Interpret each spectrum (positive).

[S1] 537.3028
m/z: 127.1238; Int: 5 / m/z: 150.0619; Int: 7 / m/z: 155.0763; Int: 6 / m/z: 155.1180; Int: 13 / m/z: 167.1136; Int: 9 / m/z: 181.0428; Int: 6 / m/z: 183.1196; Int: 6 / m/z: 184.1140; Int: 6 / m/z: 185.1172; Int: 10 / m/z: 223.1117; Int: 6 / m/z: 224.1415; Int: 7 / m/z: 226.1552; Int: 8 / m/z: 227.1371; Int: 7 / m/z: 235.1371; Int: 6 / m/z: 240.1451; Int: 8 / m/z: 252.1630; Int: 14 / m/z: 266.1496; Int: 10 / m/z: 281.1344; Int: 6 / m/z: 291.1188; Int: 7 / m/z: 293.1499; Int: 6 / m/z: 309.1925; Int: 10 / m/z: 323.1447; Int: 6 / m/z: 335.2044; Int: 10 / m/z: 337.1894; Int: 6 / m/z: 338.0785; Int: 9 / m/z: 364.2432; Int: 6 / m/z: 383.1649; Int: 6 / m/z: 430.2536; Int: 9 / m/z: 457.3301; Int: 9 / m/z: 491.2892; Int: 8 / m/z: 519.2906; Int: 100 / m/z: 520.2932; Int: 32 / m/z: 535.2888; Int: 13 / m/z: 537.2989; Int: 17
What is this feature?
Losses from the precursor: H2O to 519.2906. Small ions: 127.1238 C7H15N2+. No confident formula. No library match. Retention time: 166 s.

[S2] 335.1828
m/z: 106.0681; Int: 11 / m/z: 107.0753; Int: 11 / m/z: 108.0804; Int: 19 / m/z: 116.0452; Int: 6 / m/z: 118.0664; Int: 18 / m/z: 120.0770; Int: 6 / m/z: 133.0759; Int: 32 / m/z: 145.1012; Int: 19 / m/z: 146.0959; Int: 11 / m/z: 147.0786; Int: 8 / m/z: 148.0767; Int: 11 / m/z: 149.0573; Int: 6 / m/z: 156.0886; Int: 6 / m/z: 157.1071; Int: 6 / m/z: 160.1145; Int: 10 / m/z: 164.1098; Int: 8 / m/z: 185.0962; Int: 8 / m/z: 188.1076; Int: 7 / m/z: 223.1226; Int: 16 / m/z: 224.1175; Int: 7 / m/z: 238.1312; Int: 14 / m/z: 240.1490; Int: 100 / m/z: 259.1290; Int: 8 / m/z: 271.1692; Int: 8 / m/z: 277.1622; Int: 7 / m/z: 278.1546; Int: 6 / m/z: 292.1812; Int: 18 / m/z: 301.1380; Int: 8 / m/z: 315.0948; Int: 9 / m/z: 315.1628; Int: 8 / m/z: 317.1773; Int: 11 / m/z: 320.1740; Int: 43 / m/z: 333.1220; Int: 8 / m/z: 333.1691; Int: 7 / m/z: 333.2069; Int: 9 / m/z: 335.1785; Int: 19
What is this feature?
Small ions: 146.0959 C10H12N+, 145.1012 C11H13+, 133.0759 C8H9N2+, 108.0804 C7H10N+. No confident formula. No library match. Retention time: 172 s.

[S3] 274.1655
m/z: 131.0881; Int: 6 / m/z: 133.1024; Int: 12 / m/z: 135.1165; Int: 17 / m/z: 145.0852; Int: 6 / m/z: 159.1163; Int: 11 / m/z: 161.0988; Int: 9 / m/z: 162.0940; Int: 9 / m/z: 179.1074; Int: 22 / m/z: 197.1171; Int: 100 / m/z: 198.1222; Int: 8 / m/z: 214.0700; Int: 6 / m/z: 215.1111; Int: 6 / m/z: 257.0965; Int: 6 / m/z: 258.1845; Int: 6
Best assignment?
Ion formula probably C13H24NO5+. Retention time: 164 s.

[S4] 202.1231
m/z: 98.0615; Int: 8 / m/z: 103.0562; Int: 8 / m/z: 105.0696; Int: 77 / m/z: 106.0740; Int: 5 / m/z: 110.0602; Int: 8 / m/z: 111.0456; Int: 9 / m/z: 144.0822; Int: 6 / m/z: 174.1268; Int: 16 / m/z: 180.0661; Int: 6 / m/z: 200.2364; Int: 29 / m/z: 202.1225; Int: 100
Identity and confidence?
Losses from the precursor: CO to 174.1268. Ion formula probably C13H16NO+. Another ion of the same compound would help confirm this. Retention time: 184 s.

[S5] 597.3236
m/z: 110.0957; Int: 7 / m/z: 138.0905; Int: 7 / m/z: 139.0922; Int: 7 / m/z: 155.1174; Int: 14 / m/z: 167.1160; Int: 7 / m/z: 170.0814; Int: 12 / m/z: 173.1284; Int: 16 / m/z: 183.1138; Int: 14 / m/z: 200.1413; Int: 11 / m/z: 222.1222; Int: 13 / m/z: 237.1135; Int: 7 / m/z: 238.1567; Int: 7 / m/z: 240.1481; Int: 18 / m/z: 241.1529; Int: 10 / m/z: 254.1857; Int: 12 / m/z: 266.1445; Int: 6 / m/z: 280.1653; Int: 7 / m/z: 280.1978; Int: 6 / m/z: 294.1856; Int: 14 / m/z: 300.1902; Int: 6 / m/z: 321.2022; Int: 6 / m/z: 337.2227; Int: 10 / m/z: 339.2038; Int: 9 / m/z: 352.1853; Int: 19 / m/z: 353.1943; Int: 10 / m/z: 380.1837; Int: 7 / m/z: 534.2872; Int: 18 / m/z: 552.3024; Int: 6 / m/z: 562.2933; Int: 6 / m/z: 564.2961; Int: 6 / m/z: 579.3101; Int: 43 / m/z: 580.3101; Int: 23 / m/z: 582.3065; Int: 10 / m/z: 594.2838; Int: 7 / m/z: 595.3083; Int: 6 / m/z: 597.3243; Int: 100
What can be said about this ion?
Losses from the precursor: H2O to 579.3101, CH3NO to 552.3024. Small ions: 110.0957 C7H12N+. No confident formula. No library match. Retention time: 168 s.

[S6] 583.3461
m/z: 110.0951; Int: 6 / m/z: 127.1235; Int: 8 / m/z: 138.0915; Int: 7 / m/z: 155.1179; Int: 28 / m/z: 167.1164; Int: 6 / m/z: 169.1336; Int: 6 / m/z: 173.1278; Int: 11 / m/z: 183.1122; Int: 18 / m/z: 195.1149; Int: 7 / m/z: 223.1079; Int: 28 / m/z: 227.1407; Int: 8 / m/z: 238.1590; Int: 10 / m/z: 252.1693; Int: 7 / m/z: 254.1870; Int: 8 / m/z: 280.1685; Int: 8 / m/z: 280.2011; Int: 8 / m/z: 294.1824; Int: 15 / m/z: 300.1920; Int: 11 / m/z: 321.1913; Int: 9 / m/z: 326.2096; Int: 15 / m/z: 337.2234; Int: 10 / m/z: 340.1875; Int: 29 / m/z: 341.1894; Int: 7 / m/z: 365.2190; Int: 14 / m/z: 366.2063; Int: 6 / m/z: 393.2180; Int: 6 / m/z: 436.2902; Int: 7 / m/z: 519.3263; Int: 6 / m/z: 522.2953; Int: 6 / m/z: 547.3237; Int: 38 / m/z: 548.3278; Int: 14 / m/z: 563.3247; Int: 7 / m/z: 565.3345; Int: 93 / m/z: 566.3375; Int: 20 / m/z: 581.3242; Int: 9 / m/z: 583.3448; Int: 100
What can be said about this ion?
Losses from the precursor: H2O to 565.3345, 2 H2O to 547.3237. Likely formula C27H46N6O8 ([M+H]+, ion C27H47N6O8+). Retention time: 163 s.

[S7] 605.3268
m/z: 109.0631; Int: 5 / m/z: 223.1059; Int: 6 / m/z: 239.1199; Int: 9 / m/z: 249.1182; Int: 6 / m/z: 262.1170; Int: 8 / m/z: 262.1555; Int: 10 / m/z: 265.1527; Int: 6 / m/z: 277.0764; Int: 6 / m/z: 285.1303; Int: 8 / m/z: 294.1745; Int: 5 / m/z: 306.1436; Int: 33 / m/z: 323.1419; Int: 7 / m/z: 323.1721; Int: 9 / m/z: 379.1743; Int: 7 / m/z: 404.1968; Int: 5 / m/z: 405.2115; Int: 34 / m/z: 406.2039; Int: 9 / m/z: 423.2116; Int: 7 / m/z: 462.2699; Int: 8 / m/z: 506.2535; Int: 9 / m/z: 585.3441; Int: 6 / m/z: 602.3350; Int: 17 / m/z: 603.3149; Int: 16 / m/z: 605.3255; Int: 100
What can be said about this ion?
Likely formula C27H46N6O8 ([M+Na]+, ion C27H46N6NaO8+). Another ion of the same compound would help confirm this. Retention time: 163 s.

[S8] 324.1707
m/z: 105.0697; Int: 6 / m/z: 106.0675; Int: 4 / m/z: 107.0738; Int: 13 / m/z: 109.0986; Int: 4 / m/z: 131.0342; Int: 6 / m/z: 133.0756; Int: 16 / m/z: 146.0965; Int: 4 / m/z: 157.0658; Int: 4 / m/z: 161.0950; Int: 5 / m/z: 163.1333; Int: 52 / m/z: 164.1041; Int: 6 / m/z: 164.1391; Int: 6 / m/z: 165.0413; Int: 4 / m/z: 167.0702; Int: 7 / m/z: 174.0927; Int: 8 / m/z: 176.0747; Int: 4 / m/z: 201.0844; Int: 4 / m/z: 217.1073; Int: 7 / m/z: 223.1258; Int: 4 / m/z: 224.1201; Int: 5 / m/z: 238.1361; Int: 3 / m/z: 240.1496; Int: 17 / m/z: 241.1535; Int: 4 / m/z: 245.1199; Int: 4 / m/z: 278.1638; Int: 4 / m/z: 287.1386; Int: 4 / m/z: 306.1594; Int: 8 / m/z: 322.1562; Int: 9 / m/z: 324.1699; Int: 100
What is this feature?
Losses from the precursor: H2O to 306.1594. Small ions: 163.1333 C8H19O3+, 146.0965 C10H12N+, 133.0756 C8H9N2+, 105.0697 C8H9+. No confident formula. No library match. Retention time: 169 s.

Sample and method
Organism or sample type: Cyanobacteria
Instrument: maXis
Data set: Cyanobacteria Plate 32 33 34
